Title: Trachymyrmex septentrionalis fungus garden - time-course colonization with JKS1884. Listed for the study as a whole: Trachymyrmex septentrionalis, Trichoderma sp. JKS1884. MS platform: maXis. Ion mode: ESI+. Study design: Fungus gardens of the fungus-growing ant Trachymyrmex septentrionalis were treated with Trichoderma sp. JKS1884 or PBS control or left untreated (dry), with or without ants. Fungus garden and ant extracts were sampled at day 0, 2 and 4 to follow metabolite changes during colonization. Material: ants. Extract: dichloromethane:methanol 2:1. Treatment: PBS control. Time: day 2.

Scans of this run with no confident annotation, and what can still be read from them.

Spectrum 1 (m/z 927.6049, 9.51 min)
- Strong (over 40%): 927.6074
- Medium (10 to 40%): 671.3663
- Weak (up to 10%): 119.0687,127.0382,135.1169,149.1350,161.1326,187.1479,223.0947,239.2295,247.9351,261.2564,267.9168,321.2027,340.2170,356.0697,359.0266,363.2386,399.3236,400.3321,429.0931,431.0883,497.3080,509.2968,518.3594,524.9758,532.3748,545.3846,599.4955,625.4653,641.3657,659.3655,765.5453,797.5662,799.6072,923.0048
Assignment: Low-mass fragments fit 161.1326 C12H17+, 135.1169 C10H15+. Formula: undetermined. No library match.

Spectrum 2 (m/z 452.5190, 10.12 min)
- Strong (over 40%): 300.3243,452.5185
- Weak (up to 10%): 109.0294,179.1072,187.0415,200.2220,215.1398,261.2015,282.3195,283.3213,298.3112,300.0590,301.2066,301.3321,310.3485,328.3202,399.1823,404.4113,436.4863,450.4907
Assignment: Best ion formula, uncertain: C31H66N+. A better scan would help confirm this.

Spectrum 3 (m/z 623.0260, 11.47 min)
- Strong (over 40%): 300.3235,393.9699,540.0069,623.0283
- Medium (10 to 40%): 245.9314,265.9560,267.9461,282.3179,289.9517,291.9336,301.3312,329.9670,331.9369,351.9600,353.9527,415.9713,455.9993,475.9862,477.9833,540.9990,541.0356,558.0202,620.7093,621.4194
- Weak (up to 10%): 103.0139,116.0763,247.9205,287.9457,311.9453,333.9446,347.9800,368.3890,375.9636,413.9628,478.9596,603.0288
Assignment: Reads as inorganic or metal-containing ion. A better scan would help confirm this. (p = 0.77)

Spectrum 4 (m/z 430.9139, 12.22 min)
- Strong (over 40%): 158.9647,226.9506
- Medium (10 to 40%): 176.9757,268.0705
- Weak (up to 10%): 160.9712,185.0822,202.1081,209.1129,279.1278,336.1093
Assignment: Probably not a sample metabolite as such: salt cluster ion, C6O6F9Na4+. A better scan would help confirm this. (p = 0.89)
